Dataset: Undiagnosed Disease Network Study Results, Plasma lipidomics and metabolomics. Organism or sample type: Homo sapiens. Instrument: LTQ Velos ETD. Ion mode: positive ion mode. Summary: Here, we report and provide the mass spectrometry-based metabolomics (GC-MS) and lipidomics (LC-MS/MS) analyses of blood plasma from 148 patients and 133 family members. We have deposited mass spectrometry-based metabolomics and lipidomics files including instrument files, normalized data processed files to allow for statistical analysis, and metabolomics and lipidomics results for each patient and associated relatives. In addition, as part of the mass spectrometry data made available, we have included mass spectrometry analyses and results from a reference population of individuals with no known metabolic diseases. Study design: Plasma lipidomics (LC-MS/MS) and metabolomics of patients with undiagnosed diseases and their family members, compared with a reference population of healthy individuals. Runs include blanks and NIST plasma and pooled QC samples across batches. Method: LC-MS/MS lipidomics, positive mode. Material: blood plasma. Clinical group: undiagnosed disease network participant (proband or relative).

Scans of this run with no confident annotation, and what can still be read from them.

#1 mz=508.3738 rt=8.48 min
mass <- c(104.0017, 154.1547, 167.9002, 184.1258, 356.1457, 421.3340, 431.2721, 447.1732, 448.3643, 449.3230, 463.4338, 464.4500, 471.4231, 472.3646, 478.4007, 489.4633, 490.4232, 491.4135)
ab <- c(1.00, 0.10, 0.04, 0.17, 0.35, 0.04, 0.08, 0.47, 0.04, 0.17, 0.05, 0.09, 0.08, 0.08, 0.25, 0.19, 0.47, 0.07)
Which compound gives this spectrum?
Ion formula probably C26H55NO6P+.

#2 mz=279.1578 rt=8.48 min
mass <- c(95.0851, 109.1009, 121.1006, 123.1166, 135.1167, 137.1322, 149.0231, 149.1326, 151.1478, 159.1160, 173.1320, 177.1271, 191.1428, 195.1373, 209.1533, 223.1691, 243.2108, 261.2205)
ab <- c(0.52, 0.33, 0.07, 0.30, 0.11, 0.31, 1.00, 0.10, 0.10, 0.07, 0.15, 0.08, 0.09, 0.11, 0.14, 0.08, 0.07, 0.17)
annotation <- c("C7H11+", "C8H13+", "C9H13+", "C9H15+", "C10H15+", "C10H17+", "C8H5O3+", "C11H17+", "C11H19+", "C12H15+", "C13H17+", "C12H17O+", "C13H19O+ loss of C3H4O3", "C12H19O2+ loss of C4H4O2", "C13H21O2+ loss of C3H2O2", "C14H23O2+ loss of C2O2", NA, NA)
Annotation?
Likely formula C16H22O4 ([M+H]+, ion C16H23O4+). (p = 0.97).
Ranked candidates for C16H22O4 [M+H]+: 0.30 Dibutyl phthalate, CCCCOC(=O)c1ccccc1C(=O)OCCCC; 0.10 Diisobutyl phthalate, CC(C)COC(=O)c1ccccc1C(=O)OCC(C)C; 0.04 MEHP, CCCCC(CC)COC(=O)c1ccccc1C(=O)O; 0.56 something else

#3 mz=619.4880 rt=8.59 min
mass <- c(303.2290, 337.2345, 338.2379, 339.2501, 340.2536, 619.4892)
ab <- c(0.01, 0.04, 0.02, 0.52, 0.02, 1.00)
annotation <- c(NA, "C18H34NaO4+", NA, "C18H36NaO4+", NA, "precursor")
What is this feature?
Ion formula probably C36H68NaO6+. (p = 0.81)

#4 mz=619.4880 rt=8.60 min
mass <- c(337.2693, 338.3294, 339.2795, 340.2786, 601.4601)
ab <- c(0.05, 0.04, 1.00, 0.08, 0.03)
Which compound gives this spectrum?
Ion formula probably C36H68NaO6+. This scan alone may not settle the call. Some main peaks are unassigned, so the spectrum may be mixed.

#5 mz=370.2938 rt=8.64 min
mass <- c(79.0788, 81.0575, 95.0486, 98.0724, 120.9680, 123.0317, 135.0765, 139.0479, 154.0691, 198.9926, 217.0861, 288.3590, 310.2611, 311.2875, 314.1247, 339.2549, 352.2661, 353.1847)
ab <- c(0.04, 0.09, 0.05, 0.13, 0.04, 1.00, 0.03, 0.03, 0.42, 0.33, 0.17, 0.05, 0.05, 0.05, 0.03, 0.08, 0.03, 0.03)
annotation <- c(NA, NA, "C6H7O+", NA, NA, "C6H5NO2+•", NA, NA, NA, NA, NA, NA, NA, NA, NA, NA, NA, NA)
Annotation?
Ion formula probably C21H40NO4+. This scan alone may not settle the call. (p = 0.68)

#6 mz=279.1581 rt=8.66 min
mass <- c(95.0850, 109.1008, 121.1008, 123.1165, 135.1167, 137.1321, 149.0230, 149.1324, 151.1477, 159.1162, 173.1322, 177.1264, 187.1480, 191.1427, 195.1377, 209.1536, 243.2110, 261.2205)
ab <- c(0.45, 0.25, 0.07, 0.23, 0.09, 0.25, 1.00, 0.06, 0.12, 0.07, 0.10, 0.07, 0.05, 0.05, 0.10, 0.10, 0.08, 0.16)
annotation <- c("C7H11+", "C8H13+", "C9H13+", "C9H15+", "C10H15+", "C10H17+", "C8H5O3+", "C11H17+", "C11H19+", "C12H15+", "C13H17+", "C12H17O+", "C14H19+ loss of C2H4O4", "C13H19O+ loss of C3H4O3", "C12H19O2+ loss of C4H4O2", "C13H21O2+ loss of C3H2O2", NA, NA)
Annotation?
Likely formula C16H22O4 ([M+H]+, ion C16H23O4+). Likely class: Benzene and substituted derivatives. (p = 0.97).
Ranked candidates for C16H22O4 [M+H]+: 0.30 Dibutyl phthalate, CCCCOC(=O)c1ccccc1C(=O)OCCCC; 0.10 Diisobutyl phthalate, CC(C)COC(=O)c1ccccc1C(=O)OCC(C)C; 0.04 MEHP, CCCCC(CC)COC(=O)c1ccccc1C(=O)O; 0.56 something else

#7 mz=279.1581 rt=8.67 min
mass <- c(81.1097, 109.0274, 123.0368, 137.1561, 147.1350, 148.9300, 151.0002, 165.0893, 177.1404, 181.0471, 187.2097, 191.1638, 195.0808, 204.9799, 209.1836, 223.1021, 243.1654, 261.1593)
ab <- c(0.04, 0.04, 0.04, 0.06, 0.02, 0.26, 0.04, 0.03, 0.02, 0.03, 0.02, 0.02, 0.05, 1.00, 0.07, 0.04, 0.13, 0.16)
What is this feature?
The ion is C16H23O4+. This scan alone may not settle the call. Some main peaks are unassigned, so the spectrum may be mixed.

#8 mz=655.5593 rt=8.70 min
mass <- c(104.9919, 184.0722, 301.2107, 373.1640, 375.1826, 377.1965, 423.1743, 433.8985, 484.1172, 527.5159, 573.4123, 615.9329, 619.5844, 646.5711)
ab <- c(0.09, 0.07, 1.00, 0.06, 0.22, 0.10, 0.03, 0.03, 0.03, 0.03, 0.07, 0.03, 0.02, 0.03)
annotation <- c(NA, NA, "C15H29N2O4+", NA, NA, NA, NA, NA, NA, NA, NA, NA, NA, NA)
Identity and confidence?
Ion formula probably C38H75N2O6+. This scan alone may not settle the call. (p = 0.74)

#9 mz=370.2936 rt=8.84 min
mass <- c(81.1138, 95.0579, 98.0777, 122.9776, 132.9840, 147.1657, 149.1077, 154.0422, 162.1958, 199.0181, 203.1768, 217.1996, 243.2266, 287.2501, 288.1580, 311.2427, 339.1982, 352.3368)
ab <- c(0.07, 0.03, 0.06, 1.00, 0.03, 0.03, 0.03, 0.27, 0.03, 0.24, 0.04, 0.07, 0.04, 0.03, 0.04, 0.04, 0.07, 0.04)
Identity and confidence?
Ion formula probably C21H40NO4+. This scan alone may not settle the call.

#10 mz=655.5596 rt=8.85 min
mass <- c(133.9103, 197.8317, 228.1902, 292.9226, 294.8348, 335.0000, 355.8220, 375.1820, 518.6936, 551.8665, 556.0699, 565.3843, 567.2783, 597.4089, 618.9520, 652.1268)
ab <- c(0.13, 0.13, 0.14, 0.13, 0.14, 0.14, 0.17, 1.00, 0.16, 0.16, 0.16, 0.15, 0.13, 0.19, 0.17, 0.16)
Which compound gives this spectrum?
Ion formula probably C38H75N2O6+. This scan alone may not settle the call.

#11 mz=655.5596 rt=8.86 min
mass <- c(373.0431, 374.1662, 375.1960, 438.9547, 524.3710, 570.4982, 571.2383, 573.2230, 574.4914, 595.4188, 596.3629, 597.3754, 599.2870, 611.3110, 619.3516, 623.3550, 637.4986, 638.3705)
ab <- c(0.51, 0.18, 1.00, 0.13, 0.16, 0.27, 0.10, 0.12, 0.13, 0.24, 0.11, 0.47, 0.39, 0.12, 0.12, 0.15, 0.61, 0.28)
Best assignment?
Ion formula probably C38H75N2O6+. This scan alone may not settle the call.

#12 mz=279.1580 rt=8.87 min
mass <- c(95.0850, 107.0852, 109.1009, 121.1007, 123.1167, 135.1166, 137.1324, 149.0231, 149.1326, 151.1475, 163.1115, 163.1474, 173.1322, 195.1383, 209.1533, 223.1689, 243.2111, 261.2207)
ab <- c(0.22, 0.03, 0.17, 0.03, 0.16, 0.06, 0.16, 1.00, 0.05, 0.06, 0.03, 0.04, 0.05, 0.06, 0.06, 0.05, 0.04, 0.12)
annotation <- c("C7H11+", NA, "C8H13+", NA, "C9H15+", "C10H15+", "C10H17+", "C8H5O3+", "C11H17+", "C11H19+", NA, "C12H19+", "C13H17+", "C12H19O2+ loss of C4H4O2", "C13H21O2+ loss of C3H2O2", "C14H23O2+ loss of C2O2", NA, NA)
Which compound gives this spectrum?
Likely formula C16H22O4 ([M+H]+, ion C16H23O4+). (p = 0.99).
Ranked candidates for C16H22O4 [M+H]+: 0.30 Dibutyl phthalate, CCCCOC(=O)c1ccccc1C(=O)OCCCC; 0.10 Diisobutyl phthalate, CC(C)COC(=O)c1ccccc1C(=O)OCC(C)C; 0.04 MEHP, CCCCC(CC)COC(=O)c1ccccc1C(=O)O; 0.56 something else

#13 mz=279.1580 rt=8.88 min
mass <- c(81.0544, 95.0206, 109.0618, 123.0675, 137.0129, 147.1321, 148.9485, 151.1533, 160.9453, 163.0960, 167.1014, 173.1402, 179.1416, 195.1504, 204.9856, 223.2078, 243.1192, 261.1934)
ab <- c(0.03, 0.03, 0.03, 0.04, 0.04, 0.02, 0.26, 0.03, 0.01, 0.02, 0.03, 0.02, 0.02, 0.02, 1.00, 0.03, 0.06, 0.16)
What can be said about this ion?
The ion is C16H23O4+. This scan alone may not settle the call. Some main peaks are unassigned, so the spectrum may be mixed.

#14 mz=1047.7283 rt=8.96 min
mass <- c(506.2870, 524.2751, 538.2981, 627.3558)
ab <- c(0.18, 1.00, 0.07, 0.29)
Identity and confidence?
Ion formula probably C52H109N2O14P2+. This scan alone may not settle the call. Some main peaks are unassigned, so the spectrum may be mixed.

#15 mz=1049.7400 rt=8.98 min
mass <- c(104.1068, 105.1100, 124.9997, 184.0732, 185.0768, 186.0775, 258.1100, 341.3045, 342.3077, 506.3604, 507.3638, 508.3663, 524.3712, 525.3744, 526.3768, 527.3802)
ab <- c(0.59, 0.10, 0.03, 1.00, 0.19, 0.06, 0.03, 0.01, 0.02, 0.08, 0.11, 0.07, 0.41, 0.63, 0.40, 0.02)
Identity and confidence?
Ion formula probably C52H109N2O14P2+. The selected precursor is its M+2 isotope peak.

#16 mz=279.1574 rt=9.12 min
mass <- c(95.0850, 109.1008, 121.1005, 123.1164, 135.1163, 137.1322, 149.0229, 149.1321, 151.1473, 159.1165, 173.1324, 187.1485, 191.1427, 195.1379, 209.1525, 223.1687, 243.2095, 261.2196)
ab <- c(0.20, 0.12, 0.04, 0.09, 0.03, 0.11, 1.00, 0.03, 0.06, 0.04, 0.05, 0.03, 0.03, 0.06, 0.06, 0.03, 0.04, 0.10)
annotation <- c("C7H11+", "C8H13+", NA, "C9H15+", NA, "C10H17+", "C8H5O3+", NA, "C11H19+", NA, "C13H17+", NA, NA, "C12H19O2+ loss of C4H4O2", "C13H21O2+ loss of C3H2O2", NA, NA, NA)
Annotation?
Likely formula C16H22O4 ([M+H]+, ion C16H23O4+). (p = 0.92).
Ranked candidates for C16H22O4 [M+H]+: 0.30 Dibutyl phthalate, CCCCOC(=O)c1ccccc1C(=O)OCCCC; 0.07 Diisobutyl phthalate, CC(C)COC(=O)c1ccccc1C(=O)OCC(C)C; 0.05 MEHP, CCCCC(CC)COC(=O)c1ccccc1C(=O)O; 0.58 something else

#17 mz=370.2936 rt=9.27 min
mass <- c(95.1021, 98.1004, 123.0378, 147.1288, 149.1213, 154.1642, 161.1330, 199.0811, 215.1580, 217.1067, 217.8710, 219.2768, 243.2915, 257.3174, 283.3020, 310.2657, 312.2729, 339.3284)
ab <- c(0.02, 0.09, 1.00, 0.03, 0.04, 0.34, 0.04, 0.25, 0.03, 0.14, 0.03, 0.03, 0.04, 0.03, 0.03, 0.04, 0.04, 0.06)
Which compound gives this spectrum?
Ion formula probably C21H40NO4+. This scan alone may not settle the call. Some main peaks are unassigned, so the spectrum may be mixed.

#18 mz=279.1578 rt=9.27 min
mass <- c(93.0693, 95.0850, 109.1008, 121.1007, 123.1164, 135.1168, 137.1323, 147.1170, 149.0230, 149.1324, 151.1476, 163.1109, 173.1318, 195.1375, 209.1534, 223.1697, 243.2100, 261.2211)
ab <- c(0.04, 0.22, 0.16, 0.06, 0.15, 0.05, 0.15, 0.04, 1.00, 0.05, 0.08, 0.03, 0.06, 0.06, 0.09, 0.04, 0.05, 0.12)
annotation <- c(NA, "C7H11+", "C8H13+", "C9H13+", "C9H15+", "C10H15+", "C10H17+", "C11H15+", "C8H5O3+", "C11H17+", "C11H19+", NA, "C13H17+", "C12H19O2+ loss of C4H4O2", "C13H21O2+ loss of C3H2O2", NA, NA, NA)
What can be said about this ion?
Likely formula C16H22O4 ([M+H]+, ion C16H23O4+). (p = 0.99).
Ranked candidates for C16H22O4 [M+H]+: 0.30 Dibutyl phthalate, CCCCOC(=O)c1ccccc1C(=O)OCCCC; 0.10 Diisobutyl phthalate, CC(C)COC(=O)c1ccccc1C(=O)OCC(C)C; 0.04 MEHP, CCCCC(CC)COC(=O)c1ccccc1C(=O)O; 0.56 something else

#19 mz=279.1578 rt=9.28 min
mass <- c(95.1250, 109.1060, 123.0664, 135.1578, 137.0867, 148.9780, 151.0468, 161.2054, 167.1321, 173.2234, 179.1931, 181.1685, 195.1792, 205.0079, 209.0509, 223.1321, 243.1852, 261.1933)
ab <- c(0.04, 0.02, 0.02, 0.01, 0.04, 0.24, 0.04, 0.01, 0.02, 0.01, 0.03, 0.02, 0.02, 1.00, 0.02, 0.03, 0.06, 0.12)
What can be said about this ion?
The ion is C16H23O4+. This scan alone may not settle the call. Some main peaks are unassigned, so the spectrum may be mixed.

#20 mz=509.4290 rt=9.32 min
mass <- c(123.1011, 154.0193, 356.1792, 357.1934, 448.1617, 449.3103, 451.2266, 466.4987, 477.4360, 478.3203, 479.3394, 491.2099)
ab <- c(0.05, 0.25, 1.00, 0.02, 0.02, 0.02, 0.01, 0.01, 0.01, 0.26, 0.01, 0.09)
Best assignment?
Ion formula probably C30H57N2O4+. This scan alone may not settle the call.

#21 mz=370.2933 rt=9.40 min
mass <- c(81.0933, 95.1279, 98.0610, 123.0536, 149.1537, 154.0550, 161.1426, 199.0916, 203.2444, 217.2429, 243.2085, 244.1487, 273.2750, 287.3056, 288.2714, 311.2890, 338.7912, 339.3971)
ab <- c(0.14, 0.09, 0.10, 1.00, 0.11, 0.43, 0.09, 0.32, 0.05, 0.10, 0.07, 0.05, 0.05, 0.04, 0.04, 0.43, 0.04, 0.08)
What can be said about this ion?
Ion formula probably C21H40NO4+. This scan alone may not settle the call.

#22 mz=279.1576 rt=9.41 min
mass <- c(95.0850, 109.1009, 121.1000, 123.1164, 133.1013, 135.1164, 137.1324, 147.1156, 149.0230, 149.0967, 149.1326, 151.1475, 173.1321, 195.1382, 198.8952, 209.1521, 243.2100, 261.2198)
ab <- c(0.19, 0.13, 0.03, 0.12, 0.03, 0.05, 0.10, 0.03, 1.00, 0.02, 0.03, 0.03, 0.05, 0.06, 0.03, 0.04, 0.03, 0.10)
annotation <- c("C7H11+", "C8H13+", NA, "C9H15+", NA, "C10H15+", "C10H17+", NA, "C8H5O3+", NA, NA, NA, "C13H17+", "C12H19O2+ loss of C4H4O2", NA, "C13H21O2+ loss of C3H2O2", NA, NA)
Which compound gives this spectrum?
Likely formula C16H22O4 ([M+H]+, ion C16H23O4+). Likely class: Benzene and substituted derivatives. (p = 0.93).
Ranked candidates for C16H22O4 [M+H]+: 0.30 Dibutyl phthalate, CCCCOC(=O)c1ccccc1C(=O)OCCCC; 0.07 Diisobutyl phthalate, CC(C)COC(=O)c1ccccc1C(=O)OCC(C)C; 0.05 MEHP, CCCCC(CC)COC(=O)c1ccccc1C(=O)O; 0.58 something else

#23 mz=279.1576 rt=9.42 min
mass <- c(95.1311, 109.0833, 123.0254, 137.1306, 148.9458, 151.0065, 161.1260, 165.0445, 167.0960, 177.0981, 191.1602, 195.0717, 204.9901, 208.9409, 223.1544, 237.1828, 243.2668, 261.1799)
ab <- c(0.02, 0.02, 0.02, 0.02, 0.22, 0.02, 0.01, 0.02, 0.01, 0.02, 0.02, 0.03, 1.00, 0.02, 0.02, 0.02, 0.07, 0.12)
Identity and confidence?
The ion is C16H23O4+. This scan alone may not settle the call. Some main peaks are unassigned, so the spectrum may be mixed.

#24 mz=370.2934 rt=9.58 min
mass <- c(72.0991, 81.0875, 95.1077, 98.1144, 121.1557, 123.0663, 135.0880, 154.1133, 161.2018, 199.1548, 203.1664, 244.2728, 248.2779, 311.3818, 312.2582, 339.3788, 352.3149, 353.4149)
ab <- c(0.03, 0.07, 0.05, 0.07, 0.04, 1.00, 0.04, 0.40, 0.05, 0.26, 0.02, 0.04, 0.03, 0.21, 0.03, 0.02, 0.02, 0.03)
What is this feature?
Ion formula probably C21H40NO4+. This scan alone may not settle the call.

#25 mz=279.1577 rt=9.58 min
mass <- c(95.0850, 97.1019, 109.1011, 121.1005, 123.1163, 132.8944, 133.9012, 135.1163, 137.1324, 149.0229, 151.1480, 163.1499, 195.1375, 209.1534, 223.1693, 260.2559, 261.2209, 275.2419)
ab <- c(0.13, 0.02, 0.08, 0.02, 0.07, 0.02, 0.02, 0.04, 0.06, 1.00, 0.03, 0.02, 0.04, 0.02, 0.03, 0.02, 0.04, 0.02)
annotation <- c("C7H11+", NA, "C8H13+", NA, "C9H15+", NA, NA, NA, "C10H17+", "C8H5O3+", NA, NA, NA, NA, NA, NA, NA, NA)
What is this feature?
Tentatively Dibutyl phthalate, CCCCOC(=O)c1ccccc1C(=O)OCCCC or a related isomer (C16H22O4, [M+H]+). Likely class: Benzene and substituted derivatives. (p = 0.50).
Ranked candidates for C16H22O4 [M+H]+: 0.50 Dibutyl phthalate, CCCCOC(=O)c1ccccc1C(=O)OCCCC; 0.07 Diisobutyl phthalate, CC(C)COC(=O)c1ccccc1C(=O)OCC(C)C; 0.05 MEHP, CCCCC(CC)COC(=O)c1ccccc1C(=O)O; 0.38 something else
